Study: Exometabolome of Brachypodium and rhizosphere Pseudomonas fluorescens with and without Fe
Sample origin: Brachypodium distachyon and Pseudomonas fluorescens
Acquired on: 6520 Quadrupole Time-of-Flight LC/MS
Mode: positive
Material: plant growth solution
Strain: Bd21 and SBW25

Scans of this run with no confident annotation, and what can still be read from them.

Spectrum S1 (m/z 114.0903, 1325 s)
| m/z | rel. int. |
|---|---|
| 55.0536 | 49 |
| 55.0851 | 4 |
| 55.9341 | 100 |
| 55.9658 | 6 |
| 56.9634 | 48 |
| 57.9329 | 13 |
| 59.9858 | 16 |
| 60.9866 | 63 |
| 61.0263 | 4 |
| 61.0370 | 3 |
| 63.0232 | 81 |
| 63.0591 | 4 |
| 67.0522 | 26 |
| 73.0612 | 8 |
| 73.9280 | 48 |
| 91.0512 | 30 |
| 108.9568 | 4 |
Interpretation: The ion is C6H12NO+. Some main peaks are unassigned, so the spectrum may be mixed.

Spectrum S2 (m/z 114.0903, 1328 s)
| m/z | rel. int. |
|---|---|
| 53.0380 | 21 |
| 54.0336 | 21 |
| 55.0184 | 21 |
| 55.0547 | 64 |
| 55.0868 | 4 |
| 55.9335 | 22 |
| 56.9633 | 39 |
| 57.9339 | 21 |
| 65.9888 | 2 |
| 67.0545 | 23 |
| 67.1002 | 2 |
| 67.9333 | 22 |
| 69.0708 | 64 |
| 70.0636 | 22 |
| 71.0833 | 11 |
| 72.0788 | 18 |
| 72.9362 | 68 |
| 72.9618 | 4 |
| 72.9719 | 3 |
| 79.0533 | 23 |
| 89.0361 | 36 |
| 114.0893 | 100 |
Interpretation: The ion is C6H12NO+. This scan alone may not settle the call.

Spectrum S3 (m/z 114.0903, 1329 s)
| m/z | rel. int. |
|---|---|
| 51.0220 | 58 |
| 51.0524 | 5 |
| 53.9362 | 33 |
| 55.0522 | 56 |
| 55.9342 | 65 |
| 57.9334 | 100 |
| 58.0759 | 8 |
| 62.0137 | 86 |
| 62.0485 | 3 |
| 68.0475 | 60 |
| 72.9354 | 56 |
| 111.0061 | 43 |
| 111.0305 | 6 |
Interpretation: The ion is C6H12NO+. Some main peaks are unassigned, so the spectrum may be mixed.

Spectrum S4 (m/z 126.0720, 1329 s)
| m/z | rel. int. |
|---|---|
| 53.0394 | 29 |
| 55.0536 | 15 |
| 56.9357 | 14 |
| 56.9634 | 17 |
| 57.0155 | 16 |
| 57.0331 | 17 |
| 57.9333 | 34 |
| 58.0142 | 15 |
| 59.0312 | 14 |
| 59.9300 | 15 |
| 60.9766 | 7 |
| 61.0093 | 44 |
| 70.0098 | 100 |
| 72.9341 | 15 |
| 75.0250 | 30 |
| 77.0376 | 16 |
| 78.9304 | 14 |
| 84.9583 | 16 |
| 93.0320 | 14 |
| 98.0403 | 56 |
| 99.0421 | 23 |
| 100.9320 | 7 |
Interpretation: Reads as inorganic or metal-containing ion. This scan alone may not settle the call. (p = 0.51)

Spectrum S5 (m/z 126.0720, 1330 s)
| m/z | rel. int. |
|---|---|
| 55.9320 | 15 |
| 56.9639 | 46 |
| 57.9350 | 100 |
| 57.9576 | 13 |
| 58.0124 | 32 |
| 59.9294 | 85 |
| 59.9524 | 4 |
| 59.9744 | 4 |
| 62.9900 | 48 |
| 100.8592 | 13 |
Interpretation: Reads as inorganic or metal-containing ion. This scan alone may not settle the call. (p = 0.62)

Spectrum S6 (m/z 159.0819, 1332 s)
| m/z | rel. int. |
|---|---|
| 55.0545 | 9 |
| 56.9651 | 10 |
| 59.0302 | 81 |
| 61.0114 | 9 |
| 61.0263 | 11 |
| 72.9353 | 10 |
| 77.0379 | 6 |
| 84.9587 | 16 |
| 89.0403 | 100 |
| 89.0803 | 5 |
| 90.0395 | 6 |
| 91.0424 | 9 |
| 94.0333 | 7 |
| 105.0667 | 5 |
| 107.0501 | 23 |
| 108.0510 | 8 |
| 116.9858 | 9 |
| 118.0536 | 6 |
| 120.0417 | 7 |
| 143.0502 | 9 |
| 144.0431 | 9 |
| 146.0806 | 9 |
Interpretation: No confident formula. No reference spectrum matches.

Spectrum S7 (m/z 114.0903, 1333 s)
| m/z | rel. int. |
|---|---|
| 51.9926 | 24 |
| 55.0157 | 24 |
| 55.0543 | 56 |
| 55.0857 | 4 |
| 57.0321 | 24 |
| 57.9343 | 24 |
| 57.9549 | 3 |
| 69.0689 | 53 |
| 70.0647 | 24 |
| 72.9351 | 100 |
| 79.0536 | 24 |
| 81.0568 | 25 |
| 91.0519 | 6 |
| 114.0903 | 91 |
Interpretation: Ion C6H12NO+, likely [M+H]+ of C6H11NO; structure open. (p = 0.73).
Ranked candidates for C6H11NO [M+H]+: 0.11 Caprolactam, OC1=NCCCCC1; 0.89 something else
Assigned peaks: m/z 55.0543 C4H7+ loss of C2H5NO; m/z 57.0321 C3H5O+ loss of C3H7N; m/z 69.0689 C5H9+ loss of CH3NO; m/z 70.0647 C4H8N+ loss of C2H4O; m/z 79.0536 C6H7+ loss of H2O + NH3; m/z 114.0903 C6H12NO+ precursor

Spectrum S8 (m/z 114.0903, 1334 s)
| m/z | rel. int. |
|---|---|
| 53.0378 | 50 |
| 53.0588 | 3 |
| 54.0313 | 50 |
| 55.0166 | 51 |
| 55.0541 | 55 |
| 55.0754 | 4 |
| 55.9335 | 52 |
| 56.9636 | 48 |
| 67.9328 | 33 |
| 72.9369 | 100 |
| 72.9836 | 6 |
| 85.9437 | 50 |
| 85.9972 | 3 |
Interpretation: The ion is C6H12NO+. Some main peaks are unassigned, so the spectrum may be mixed.

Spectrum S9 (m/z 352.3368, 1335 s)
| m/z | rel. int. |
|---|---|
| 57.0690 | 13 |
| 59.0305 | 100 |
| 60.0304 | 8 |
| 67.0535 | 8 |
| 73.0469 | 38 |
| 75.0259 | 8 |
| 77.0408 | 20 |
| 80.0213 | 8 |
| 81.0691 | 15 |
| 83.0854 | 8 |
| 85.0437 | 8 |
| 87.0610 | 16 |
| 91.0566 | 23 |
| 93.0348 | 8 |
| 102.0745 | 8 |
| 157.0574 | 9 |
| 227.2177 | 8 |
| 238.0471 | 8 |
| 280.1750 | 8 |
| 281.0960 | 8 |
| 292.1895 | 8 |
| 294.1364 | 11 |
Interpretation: Low-mass fragments fit 83.0854 C6H11+, 81.0691 C6H9+, 67.0535 C5H7+, 57.0690 C4H9+. No confident formula. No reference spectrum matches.

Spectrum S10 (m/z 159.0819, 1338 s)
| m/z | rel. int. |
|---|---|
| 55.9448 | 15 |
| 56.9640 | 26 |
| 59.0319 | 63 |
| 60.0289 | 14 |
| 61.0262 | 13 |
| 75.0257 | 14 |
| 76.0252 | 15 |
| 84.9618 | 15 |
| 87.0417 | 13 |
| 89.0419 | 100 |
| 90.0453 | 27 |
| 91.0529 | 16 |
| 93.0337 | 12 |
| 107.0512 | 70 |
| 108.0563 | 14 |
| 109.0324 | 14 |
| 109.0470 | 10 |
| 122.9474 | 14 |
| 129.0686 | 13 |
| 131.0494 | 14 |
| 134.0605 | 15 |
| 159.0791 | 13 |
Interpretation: Low-mass fragments fit 93.0337 C6H5O+. No confident formula. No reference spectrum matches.

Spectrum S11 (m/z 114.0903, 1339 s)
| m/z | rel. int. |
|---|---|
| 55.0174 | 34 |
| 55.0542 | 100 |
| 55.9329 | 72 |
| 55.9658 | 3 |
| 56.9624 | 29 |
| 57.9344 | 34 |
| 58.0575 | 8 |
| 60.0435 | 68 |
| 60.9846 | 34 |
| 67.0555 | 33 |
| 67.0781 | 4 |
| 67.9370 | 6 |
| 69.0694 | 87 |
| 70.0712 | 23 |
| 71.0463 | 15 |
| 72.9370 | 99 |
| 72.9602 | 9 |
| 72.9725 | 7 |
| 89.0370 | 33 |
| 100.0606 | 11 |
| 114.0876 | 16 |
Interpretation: Ion C6H12NO+, likely [M+H]+ of C6H11NO; structure open. Some main peaks are unassigned, so the spectrum may be mixed.

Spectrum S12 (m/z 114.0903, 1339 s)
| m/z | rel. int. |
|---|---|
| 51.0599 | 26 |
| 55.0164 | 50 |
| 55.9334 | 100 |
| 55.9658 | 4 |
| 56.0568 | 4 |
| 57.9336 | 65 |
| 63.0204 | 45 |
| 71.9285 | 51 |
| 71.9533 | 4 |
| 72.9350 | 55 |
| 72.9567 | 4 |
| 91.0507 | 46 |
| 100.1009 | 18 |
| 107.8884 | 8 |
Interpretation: Reads as inorganic or metal-containing ion. (p = 0.80)

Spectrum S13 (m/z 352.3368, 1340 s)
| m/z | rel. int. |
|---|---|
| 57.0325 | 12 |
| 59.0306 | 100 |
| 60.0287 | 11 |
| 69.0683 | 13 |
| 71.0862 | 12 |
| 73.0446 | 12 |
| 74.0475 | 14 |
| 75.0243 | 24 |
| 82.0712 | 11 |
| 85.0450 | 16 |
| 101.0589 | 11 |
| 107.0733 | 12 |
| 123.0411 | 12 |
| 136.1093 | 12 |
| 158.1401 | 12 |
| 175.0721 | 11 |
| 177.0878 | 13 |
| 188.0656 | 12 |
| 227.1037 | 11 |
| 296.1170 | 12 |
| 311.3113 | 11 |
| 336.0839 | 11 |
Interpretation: Low-mass fragments fit 69.0683 C5H9+, 57.0325 C3H5O+. No confident formula. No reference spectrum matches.

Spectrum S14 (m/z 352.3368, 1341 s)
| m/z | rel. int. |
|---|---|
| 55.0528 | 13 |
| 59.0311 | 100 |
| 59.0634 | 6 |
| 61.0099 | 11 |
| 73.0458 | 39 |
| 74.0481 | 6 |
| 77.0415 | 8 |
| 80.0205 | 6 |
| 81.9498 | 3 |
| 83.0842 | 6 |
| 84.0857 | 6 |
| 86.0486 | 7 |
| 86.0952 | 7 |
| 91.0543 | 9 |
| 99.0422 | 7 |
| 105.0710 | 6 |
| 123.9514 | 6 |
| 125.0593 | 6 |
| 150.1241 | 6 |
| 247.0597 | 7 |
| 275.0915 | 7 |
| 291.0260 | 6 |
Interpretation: Low-mass fragments fit 125.0593 C7H9O2+, 91.0543 C7H7+, 86.0952 C5H12N+, 83.0842 C6H11+, 55.0528 C4H7+. No confident formula. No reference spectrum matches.

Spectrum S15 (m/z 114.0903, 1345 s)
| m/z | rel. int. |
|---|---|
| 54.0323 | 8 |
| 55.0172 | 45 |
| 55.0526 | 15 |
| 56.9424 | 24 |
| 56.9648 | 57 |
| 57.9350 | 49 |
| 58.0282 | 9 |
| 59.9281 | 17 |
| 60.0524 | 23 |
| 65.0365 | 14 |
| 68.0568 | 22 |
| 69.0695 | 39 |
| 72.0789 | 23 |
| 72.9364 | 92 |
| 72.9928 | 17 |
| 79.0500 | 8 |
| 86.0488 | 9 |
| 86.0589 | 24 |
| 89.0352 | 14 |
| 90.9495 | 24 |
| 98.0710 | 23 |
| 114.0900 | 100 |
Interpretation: Ion C6H12NO+, likely [M+H]+ of C6H11NO; structure open. Some main peaks are unassigned, so the spectrum may be mixed.

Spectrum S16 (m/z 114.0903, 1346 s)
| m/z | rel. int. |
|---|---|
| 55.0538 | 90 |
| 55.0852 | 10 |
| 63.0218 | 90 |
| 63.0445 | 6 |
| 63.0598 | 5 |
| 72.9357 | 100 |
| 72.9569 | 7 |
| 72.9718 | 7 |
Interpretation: The ion is C6H12NO+. Some main peaks are unassigned, so the spectrum may be mixed.

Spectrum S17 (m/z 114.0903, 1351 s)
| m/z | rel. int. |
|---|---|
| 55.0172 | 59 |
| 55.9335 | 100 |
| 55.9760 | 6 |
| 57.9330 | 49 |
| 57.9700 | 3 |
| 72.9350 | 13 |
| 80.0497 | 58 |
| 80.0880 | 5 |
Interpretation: The ion is C6H12NO+. This scan alone may not settle the call. Some main peaks are unassigned, so the spectrum may be mixed.

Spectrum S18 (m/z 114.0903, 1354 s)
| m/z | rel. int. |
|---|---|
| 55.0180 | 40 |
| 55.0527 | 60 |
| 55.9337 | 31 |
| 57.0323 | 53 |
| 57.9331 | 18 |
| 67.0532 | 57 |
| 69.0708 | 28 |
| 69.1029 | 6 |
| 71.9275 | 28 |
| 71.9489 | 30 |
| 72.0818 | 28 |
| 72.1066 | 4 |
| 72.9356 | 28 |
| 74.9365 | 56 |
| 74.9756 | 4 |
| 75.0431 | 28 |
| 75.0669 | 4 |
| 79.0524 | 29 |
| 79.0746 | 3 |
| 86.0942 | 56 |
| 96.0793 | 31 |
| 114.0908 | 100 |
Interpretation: The ion is C6H12NO+. This scan alone may not settle the call.

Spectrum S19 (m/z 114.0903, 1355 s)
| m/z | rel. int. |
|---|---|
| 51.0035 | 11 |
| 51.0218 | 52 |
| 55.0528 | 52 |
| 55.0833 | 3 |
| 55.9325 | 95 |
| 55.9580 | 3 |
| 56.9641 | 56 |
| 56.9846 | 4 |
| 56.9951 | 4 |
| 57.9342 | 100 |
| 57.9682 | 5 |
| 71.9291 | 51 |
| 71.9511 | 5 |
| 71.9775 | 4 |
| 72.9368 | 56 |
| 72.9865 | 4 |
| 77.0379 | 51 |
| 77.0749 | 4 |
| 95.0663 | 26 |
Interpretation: Reads as inorganic or metal-containing ion. (p = 0.80)

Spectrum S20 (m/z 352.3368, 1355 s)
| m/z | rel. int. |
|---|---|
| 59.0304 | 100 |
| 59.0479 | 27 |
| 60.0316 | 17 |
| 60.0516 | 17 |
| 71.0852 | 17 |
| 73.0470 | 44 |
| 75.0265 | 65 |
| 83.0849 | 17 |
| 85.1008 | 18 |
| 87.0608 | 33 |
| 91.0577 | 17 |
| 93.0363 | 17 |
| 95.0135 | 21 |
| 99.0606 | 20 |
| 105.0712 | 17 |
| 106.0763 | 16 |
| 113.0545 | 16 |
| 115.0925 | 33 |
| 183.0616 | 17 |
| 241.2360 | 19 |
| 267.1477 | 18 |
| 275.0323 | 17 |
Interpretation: Low-mass fragments fit 85.1008 C6H13+, 83.0849 C6H11+, 71.0852 C5H11+, 59.0479 C3H7O+. No confident formula. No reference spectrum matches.

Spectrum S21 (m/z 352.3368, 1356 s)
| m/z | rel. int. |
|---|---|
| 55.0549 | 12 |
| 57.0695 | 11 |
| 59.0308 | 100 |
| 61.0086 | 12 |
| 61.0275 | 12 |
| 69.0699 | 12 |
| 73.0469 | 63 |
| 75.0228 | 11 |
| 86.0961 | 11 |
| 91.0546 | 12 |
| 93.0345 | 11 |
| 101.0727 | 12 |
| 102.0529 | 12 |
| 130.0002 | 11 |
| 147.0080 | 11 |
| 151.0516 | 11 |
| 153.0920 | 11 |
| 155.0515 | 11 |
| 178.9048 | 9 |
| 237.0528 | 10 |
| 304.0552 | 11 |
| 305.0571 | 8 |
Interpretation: Low-mass fragments fit 86.0961 C5H12N+, 69.0699 C5H9+, 61.0275 C2H5O2+, 57.0695 C4H9+. No confident formula. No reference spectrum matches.

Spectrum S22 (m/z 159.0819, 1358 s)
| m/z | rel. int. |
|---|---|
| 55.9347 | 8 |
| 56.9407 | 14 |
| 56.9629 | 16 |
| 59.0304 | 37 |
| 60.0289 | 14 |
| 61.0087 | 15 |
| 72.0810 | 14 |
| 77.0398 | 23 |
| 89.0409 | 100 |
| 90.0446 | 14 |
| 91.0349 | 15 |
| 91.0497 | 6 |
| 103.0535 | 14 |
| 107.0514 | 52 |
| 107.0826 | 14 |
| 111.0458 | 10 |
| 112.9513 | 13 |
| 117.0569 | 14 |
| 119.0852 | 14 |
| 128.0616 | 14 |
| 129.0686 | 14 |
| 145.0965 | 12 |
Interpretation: Low-mass fragments fit 119.0852 C9H11+. No confident formula. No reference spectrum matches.
